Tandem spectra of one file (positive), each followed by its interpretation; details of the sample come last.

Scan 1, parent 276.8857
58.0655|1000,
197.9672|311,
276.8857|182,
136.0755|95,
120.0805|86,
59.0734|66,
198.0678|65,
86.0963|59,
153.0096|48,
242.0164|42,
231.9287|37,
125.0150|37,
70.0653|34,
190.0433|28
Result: Fragments with one fitting formula: 58.0655 C3H8N+. Formula: undetermined. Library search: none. Retention time: 1.2 min.

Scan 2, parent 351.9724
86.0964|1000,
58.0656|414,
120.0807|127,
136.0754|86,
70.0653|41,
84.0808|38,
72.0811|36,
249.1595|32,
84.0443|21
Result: Fragments with one fitting formula: 136.0754 C8H10NO+, 120.0807 C8H10N+, 86.0964 C5H12N+, 58.0656 C3H8N+. Often a marker: 86.0964 (leucine or isoleucine immonium); isomers are possible. Formula: undetermined. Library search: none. Retention time: 1.1 min.

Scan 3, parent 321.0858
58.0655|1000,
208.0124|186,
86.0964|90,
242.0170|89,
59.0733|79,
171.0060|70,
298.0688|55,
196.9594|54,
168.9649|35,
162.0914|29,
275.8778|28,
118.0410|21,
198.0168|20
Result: Fragments with one fitting formula: 86.0964 C5H12N+, 58.0655 C3H8N+. Formula: undetermined. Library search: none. Retention time: 1.1 min.

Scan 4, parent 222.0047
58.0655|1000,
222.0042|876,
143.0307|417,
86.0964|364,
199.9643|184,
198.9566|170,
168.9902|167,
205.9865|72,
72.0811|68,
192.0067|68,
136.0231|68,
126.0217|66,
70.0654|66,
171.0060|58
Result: Formula: undetermined. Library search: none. Retention time: 1.1 min.

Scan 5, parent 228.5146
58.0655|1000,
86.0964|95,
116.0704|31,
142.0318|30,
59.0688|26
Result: Formula: undetermined. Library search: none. Retention time: 0.9 min.

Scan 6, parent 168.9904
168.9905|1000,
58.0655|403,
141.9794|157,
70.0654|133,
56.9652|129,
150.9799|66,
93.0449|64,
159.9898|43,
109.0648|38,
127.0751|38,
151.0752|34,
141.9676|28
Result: Neutral losses: H2O to 150.9799, HCN to 141.9794. Formula: undetermined. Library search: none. Retention time: 1.1 min.

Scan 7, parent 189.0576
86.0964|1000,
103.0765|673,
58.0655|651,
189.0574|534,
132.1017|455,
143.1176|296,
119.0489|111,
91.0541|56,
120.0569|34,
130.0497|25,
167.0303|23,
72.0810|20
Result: Formula: undetermined. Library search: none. Retention time: 0.6 min.

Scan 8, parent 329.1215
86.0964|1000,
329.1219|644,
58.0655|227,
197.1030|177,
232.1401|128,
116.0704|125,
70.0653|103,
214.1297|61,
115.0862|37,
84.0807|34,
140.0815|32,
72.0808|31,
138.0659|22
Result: Fragments with one fitting formula: 116.0704 C5H10NO2+, 86.0964 C5H12N+, 70.0653 C4H8N+, 58.0655 C3H8N+. Often a marker: 86.0964 (leucine or isoleucine immonium); isomers are possible. Formula: undetermined. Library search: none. Retention time: 0.7 min.

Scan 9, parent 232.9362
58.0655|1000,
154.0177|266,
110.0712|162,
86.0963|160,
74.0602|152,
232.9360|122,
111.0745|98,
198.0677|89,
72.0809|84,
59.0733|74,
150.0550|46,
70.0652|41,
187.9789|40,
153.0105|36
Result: Formula: undetermined. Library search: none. Retention time: 0.9 min.

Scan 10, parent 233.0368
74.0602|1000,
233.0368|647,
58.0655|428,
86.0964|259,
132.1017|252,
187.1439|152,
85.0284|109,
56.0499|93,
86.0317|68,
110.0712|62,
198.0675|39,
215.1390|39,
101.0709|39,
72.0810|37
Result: Formula: undetermined. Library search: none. Retention time: 0.6 min.

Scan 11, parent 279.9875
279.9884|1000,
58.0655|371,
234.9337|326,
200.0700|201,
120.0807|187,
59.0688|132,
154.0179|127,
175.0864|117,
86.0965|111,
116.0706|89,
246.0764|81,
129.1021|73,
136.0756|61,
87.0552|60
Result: Fragments with one fitting formula: 58.0655 C3H8N+. Formula: undetermined. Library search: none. Retention time: 0.8 min.

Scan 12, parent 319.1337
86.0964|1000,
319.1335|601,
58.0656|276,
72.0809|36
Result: Fragments with one fitting formula: 86.0964 C5H12N+, 58.0656 C3H8N+. Often a marker: 86.0964 (leucine or isoleucine immonium); isomers are possible. Formula: undetermined. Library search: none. Retention time: 0.5 min.

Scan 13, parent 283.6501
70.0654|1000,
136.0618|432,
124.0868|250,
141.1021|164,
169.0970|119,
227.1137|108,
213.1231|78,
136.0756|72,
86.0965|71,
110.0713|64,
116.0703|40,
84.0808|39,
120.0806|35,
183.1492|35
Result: Fragments with one fitting formula: 70.0654 C4H8N+. Often a marker: 70.0654 (proline immonium); isomers are possible. Formula: undetermined. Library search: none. Retention time: 0.5 min.

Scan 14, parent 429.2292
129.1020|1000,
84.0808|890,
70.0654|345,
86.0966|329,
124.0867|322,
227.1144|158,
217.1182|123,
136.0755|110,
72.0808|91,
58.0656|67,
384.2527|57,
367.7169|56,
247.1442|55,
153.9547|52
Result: Fragments with one fitting formula: 136.0755 C8H10NO+, 129.1020 C6H13N2O+, 124.0867 C6H10N3+, 86.0966 C5H12N+, 84.0808 C5H10N+, 72.0808 C4H10N+, 70.0654 C4H8N+, 58.0656 C3H8N+. Often a marker: 86.0966 (leucine or isoleucine immonium), 84.0808 (lysine or pipecolate immonium), 70.0654 (proline immonium); isomers are possible. Formula: undetermined. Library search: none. Retention time: 1.2 min.

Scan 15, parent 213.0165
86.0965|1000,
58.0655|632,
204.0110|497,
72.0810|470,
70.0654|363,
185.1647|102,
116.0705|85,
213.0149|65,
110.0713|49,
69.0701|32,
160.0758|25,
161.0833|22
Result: Fragments with one fitting formula: 58.0655 C3H8N+. Formula: undetermined. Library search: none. Retention time: 0.6 min.

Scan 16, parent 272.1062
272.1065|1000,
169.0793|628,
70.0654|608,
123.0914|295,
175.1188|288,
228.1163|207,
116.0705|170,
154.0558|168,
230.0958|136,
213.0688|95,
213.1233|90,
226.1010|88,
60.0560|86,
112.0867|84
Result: C11H18N3O3S+; most likely C11H17N3O3S as [M+H]+. No structure assigned. Class: Carboxylic acids and derivatives. Retention time: 0.4 min.
Peak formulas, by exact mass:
- m/z 70.0654 C4H8N+
- m/z 112.0867 C5H10N3+ (loss of C6H8O3S)
- m/z 116.0705 C5H10NO2+ (loss of C6H8N2OS)
- m/z 123.0914 C7H11N2+ (loss of C4H7NO3S)
- m/z 154.0558 C7H10N2S+•
- m/z 169.0793 C8H13N2S+ (loss of C3H5NO3)
- m/z 213.0688 C9H13N2O2S+ (loss of C2H5NO)
- m/z 213.1233 C10H17N2O3+ (loss of CHNS)
- m/z 226.1010 C10H16N3OS+ (loss of CH2O2)
- m/z 228.1163 C10H18N3OS+ (loss of CO2)
- m/z 230.0958 C9H16N3O2S+ (loss of C2H2O)
- m/z 272.1065 precursor
Chance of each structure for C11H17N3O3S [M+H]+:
- CSc1c(CC(NC(C)=O)C(=O)[O-])[n+](C)cn1C (in silico): 0.17
- not listed: 0.83

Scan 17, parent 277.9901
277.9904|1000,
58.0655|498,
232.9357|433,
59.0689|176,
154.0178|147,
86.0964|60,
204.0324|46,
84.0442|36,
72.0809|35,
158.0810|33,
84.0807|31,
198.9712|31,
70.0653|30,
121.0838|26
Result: Fragments with one fitting formula: 72.0809 C4H10N+, 70.0653 C4H8N+, 58.0655 C3H8N+. Formula: undetermined. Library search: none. Retention time: 0.8 min.

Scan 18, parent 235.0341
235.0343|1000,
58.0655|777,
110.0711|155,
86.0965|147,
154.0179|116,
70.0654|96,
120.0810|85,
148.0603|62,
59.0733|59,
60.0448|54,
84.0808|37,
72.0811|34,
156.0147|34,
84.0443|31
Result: Fragments with one fitting formula: 60.0448 C2H6NO+. Formula: undetermined. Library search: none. Retention time: 1.1 min.

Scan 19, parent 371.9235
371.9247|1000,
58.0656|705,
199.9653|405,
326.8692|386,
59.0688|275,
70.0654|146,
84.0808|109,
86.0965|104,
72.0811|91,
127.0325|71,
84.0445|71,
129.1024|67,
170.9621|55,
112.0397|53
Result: Fragments with one fitting formula: 129.1024 C6H13N2O+, 86.0965 C5H12N+, 84.0808 C5H10N+, 84.0445 C4H6NO+, 72.0811 C4H10N+, 70.0654 C4H8N+, 58.0656 C3H8N+. Often a marker: 84.0808 (lysine or pipecolate immonium), 70.0654 (proline immonium); isomers are possible. Formula: undetermined. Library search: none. Retention time: 1.1 min.

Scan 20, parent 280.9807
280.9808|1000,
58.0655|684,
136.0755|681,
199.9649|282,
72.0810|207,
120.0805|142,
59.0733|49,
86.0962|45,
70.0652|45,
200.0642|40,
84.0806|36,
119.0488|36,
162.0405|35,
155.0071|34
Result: Fragments with one fitting formula: 72.0810 C4H10N+, 70.0652 C4H8N+, 58.0655 C3H8N+. Formula: undetermined. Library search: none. Retention time: 0.7 min.

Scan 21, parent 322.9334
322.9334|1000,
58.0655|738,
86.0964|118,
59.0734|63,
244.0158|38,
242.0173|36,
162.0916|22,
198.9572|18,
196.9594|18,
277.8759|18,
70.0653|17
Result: Fragments with one fitting formula: 86.0964 C5H12N+, 58.0655 C3H8N+. Often a marker: 86.0964 (leucine or isoleucine immonium); isomers are possible. Ranked ion formulas (unconfirmed): C10H10BrCl2N2O+ 0.12. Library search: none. Retention time: 0.6 min.

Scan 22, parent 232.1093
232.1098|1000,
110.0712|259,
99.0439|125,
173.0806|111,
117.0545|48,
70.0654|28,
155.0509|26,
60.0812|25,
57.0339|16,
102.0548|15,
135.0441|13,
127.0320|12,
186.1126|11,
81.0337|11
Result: Fragments with one fitting formula: 110.0712 C5H8N3+, 102.0548 C4H8NO2+, 99.0439 C5H7O2+, 70.0654 C4H8N+, 60.0812 C3H10N+, 57.0339 C3H5O+. Often a marker: 110.0712 (histidine immonium); isomers are possible. Formula: undetermined. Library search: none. Retention time: 0.5 min.

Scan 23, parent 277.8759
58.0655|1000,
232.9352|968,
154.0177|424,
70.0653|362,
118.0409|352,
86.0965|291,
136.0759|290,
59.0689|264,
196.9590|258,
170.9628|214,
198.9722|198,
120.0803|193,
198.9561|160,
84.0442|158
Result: Fragments with one fitting formula: 70.0653 C4H8N+, 58.0655 C3H8N+. Often a marker: 70.0653 (proline immonium); isomers are possible. Formula: undetermined. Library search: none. Retention time: 1.1 min.

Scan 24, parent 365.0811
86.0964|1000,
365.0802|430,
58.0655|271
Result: Fragments with one fitting formula: 86.0964 C5H12N+, 58.0655 C3H8N+. Often a marker: 86.0964 (leucine or isoleucine immonium); isomers are possible. Ranked ion formulas (unconfirmed): C18H19Cl2N2O2+ 0.20. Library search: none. Retention time: 0.5 min.

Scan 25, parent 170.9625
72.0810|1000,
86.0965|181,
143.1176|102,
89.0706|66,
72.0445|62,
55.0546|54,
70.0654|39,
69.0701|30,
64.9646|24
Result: Formula: undetermined. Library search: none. Retention time: 1.0 min.

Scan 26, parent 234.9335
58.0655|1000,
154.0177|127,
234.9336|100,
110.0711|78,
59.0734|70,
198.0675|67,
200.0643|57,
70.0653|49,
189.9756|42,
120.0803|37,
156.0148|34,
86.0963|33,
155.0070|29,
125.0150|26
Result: Formula: undetermined. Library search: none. Retention time: 0.8 min.

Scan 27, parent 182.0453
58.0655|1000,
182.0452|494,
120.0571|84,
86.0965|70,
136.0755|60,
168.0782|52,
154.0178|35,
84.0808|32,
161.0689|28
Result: Formula: undetermined. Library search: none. Retention time: 0.5 min.

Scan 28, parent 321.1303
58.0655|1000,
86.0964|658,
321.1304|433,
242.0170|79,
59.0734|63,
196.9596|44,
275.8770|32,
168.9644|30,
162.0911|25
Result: Fragments with one fitting formula: 86.0964 C5H12N+, 58.0655 C3H8N+. Often a marker: 86.0964 (leucine or isoleucine immonium); isomers are possible. Formula: undetermined. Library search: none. Retention time: 0.9 min.

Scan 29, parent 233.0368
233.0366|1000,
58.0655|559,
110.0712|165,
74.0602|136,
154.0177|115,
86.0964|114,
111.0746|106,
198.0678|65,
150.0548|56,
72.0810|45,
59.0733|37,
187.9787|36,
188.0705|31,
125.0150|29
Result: Formula: undetermined. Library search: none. Retention time: 0.9 min.

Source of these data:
Source given for the study: environmental samples
Mass spectrometer: Q Exactive
Run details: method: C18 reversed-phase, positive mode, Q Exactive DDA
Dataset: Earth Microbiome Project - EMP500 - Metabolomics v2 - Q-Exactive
